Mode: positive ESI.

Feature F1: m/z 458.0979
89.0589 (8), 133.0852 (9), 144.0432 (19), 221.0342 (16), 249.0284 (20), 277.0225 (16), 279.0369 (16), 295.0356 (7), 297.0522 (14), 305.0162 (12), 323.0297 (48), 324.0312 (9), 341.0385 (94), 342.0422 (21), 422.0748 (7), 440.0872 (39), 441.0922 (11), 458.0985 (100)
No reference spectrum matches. Tentative formulas, best first: C24H16N3O7+ (93% of fragment height). Losses from the precursor: H2O to 440.0872. Small ions: 89.0589 C4H9O2+. Eluted at 220 s.

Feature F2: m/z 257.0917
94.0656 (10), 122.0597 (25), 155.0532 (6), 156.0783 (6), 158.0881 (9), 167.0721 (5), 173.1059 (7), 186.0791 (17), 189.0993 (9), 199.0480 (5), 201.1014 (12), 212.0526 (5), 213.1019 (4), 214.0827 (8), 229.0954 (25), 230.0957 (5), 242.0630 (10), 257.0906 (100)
Likely formula C14H12N2O3 ([M+H]+, ion C14H13N2O3+). Eluted at 221 s.

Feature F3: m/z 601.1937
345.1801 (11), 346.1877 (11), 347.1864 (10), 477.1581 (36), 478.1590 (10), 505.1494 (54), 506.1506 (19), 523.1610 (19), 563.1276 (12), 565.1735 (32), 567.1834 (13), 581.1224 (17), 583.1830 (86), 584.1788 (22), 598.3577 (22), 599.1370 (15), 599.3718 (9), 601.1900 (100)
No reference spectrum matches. Tentative formulas, best first: C34H30N2NaO7+ (65% of fragment height); C31H29N4O9+ (64% of fragment height). Losses from the precursor: H2O to 583.1830, 2 H2O to 565.1735. Eluted at 223 s.

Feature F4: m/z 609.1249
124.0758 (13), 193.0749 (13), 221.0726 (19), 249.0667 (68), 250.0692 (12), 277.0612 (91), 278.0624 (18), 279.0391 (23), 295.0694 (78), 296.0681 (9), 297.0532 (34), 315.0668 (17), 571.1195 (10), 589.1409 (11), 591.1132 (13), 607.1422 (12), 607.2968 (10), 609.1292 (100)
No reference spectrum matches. No confident formula. Losses from the precursor: H2O to 591.1132. Small ions: 124.0758 C7H10NO+. Eluted at 224 s.

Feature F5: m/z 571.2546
89.0603 (9), 130.0645 (39, C9H8N+), 131.0681 (13), 169.0645 (5, C12H9O+), 177.1097 (12), 233.0861 (4, C7H13N4O5+), 254.1440 (5), 281.0968 (4, C21H13O+), 299.1038 (27, C16H15N2O4+), 317.1141 (100, C16H17N2O5+), 318.1126 (18, C20H16NO3+), 434.1753 (5, C29H24NO3+), 442.1933 (7, C30H24N3O+), 443.1133 (5), 444.1436 (4, C26H22NO6+), 444.2166 (21, C28H30NO4+), 560.8590 (6), 569.3632 (7)
Likely formula C32H34N4O6 ([M+H]+, ion C32H35N4O6+). A better scan would help confirm this. Eluted at 225 s.

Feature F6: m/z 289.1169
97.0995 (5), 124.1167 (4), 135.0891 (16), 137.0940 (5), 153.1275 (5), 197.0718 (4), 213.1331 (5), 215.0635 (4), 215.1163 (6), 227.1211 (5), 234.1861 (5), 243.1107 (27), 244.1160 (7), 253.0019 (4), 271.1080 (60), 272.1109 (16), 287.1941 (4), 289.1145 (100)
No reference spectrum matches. Tentative formulas, best first: C15H17N2O4+ (43% of fragment height). If right, neutral C15H16N2O4, [M+H]+. Under C15H17N2O4+: assigned ions: 271.1080 C15H15N2O3+, 243.1107 C14H15N2O2+, 215.1163 C13H15N2O+, 197.0718 C12H9N2O+. Losses from the precursor: CH2O2 to 243.1107, C2H2O3 to 215.1163. Eluted at 227 s.

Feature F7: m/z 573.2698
89.0595 (7), 130.0649 (50, C9H8N+), 131.0679 (6), 133.0834 (4), 272.1176 (5, C18H14N3+), 273.1225 (12, C15H17N2O3+), 301.1161 (8, C16H17N2O4+), 317.1093 (5), 319.1296 (14, C16H19N2O5+), 366.1778 (4), 426.2053 (15, C28H28NO3+), 427.2086 (8, C25H31O6+), 444.2136 (100), 445.2147 (26), 446.2217 (4, C30H28N3O+), 555.2999 (4), 570.3068 (5), 573.2686 (18, precursor)
Ion formula probably C32H37N4O6+. Eluted at 228 s.

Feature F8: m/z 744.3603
150.0914 (9, C9H12NO+), 273.1599 (6, C16H21N2O2+), 275.1727 (12), 301.1533 (11, C17H21N2O3+), 309.0881 (10, C17H13N2O4+), 327.0965 (25, C17H15N2O5+), 328.1031 (8), 452.1801 (8, C24H26N3O6+), 454.1964 (15, C24H28N3O6+), 488.2358 (6), 494.1913 (14, C26H28N3O7+), 495.2003 (12), 547.2563 (12), 593.3327 (6), 619.2754 (7), 620.2886 (10, C38H40N2O6+•), 742.3456 (35), 744.3593 (100, precursor)
Ion formula probably C40H50N5O9+. Eluted at 235 s.

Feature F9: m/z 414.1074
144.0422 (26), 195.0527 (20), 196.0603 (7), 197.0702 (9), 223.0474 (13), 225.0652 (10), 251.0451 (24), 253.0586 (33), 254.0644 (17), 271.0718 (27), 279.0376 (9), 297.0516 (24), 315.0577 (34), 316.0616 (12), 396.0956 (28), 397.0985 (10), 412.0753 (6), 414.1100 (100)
Ion formula probably C23H16N3O5+. A better scan would help confirm this. Eluted at 237 s.

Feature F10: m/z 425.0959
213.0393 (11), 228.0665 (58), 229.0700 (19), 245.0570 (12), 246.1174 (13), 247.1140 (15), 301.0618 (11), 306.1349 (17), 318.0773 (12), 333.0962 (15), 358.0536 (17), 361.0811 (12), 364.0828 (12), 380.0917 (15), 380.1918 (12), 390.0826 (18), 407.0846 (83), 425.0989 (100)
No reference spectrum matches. Tentative formulas, best first: C19H16F3N2O6+ (83% of fragment height). Losses from the precursor: H2O to 407.0846, CH2O2 + H2O to 361.0811. Eluted at 237 s.

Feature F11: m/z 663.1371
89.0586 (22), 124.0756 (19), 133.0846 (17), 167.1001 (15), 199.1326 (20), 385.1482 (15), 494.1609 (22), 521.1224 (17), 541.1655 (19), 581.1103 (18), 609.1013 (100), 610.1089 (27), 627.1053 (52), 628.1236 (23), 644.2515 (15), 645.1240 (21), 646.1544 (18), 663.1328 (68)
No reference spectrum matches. No confident formula. Losses from the precursor: H2O to 645.1240. Small ions: 89.0586 C4H9O2+. Commonly read as 89.0586 (polyethylene glycol unit), though other structures fit. Eluted at 238 s.

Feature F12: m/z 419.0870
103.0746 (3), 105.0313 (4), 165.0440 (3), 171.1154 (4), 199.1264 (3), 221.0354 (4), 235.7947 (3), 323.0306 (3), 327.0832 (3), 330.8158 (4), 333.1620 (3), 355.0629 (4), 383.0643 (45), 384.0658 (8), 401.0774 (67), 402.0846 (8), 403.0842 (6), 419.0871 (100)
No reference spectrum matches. Tentative formulas, best first: C19H21ClNaO7+ (62% of fragment height); C14H19N4O9S+ (69% of fragment height). Losses from the precursor: H2O to 401.0774, 2 H2O to 383.0643. Eluted at 238 s.

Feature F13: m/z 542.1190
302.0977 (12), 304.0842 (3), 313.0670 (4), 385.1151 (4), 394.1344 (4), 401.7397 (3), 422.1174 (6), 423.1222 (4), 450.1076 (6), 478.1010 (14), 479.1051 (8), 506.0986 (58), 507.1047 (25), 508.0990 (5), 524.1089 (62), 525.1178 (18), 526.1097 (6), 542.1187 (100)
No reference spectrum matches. No confident formula. Losses from the precursor: H2O to 524.1089, 2 H2O to 506.0986, CH2O2 + H2O to 478.1010. Eluted at 238 s.

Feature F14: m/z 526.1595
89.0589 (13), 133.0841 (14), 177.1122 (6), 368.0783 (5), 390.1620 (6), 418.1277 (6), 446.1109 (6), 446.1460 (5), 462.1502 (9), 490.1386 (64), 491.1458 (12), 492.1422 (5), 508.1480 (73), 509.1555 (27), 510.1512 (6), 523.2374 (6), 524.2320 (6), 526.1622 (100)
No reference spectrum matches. No confident formula. Losses from the precursor: H2O to 508.1480, 2 H2O to 490.1386. Small ions: 89.0589 C4H9O2+. Commonly read as 89.0589 (polyethylene glycol unit), though other structures fit. Eluted at 240 s.

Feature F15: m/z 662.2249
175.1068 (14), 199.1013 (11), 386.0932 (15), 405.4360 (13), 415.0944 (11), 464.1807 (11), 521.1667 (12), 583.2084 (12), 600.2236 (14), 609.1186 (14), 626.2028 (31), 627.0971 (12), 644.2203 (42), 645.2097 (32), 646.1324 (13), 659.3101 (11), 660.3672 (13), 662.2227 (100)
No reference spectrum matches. No confident formula. Losses from the precursor: 2 H2O to 626.2028. Eluted at 244 s.

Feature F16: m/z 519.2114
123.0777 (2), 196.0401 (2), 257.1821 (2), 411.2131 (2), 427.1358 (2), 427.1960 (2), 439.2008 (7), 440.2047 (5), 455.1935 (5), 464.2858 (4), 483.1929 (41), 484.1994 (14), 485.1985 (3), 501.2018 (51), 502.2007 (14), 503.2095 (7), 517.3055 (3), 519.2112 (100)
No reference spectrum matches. Tentative formulas, best first: C29H31N2O7+ (67% of fragment height). If right, neutral C29H30N2O7, [M+H]+. Under C29H31N2O7+: fragment formulas: 501.2018 C29H29N2O6+, 483.1929 C29H27N2O5+, 455.1935 C28H27N2O4+, 439.2008 C28H27N2O3+. Losses from the precursor: H2O to 501.2018, CH2O2 + H2O to 455.1935. Eluted at 252 s.

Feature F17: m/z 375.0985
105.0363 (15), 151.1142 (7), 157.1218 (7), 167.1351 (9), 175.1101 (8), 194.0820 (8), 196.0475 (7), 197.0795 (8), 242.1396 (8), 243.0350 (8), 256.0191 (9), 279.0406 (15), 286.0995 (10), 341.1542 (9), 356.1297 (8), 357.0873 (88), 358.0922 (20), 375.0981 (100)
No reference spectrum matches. Tentative formulas, best first: C16H20N2NaO5S+ (72% of fragment height). Losses from the precursor: H2O to 357.0873. Eluted at 252 s.

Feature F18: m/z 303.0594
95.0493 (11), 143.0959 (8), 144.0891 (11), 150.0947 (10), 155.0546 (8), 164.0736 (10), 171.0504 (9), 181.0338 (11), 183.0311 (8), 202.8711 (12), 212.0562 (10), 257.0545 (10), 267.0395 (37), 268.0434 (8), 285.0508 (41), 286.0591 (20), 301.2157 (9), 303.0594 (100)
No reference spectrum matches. Tentative formulas, best first: C14H11N2O6+ (47% of fragment height). Losses from the precursor: CH2O2 to 257.0545. Small ions: 95.0493 C6H7O+. Eluted at 252 s.

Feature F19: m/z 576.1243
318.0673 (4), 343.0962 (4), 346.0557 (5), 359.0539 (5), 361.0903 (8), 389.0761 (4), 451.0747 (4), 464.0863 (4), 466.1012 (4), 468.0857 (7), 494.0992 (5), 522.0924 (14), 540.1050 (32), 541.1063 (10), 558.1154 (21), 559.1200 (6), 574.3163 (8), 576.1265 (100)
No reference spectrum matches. No confident formula. Losses from the precursor: H2O to 558.1154, 3 H2O to 522.0924. Eluted at 259 s.

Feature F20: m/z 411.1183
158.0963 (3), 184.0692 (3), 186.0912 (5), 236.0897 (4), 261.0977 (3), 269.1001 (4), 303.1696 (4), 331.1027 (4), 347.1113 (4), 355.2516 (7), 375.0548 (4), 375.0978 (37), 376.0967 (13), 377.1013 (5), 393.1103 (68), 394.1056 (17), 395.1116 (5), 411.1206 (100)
Ion formula probably C21H19N2O7+. A better scan would help confirm this. Eluted at 260 s.

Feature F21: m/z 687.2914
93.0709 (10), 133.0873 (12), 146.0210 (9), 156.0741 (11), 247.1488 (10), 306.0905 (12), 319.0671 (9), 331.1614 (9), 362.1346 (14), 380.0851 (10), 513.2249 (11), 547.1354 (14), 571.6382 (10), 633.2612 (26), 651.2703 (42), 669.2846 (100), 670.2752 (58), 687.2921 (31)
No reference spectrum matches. No confident formula. Losses from the precursor: 2 H2O to 651.2703, 3 H2O to 633.2612. Eluted at 265 s.

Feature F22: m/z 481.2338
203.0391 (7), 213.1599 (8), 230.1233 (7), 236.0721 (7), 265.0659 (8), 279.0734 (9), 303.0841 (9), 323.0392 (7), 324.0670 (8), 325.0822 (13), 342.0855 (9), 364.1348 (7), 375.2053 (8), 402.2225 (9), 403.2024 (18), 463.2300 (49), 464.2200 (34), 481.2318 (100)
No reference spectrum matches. No confident formula. Eluted at 266 s.

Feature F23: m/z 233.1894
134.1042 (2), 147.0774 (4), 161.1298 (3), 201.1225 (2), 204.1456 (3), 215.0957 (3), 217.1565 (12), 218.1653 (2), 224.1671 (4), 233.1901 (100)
Ion formula probably C16H25O+. The call may need more than this one scan. Eluted at 269 s.

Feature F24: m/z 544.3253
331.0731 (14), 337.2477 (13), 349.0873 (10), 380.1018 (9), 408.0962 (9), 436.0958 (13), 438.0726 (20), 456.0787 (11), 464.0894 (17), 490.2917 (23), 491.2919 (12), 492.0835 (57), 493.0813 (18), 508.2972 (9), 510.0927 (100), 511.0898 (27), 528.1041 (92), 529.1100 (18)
Ion formula probably C31H46NO7+. A better scan would help confirm this. Some main peaks are unassigned, so the spectrum may be mixed. Eluted at 269 s.

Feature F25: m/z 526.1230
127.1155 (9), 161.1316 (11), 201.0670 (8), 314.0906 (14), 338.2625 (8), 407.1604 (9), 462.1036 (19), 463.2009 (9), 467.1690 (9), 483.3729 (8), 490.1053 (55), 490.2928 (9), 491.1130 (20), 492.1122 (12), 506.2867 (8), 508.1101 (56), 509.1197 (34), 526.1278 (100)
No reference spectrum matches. No confident formula. Losses from the precursor: H2O to 508.1101. Small ions: 161.1316 C12H17+. Eluted at 273 s.

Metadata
Species: Homo sapiens
Mass spectrometer: maXis
Study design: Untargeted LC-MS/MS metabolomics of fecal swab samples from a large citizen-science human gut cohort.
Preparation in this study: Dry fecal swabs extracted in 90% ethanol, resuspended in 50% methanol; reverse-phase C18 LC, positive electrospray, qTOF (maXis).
Clinical group: unhealthy (not otherwise specified)
Extract: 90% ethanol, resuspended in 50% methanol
Material: feces
Study: AmericanGut3K dataset
Keywords: Fecal
MassIVE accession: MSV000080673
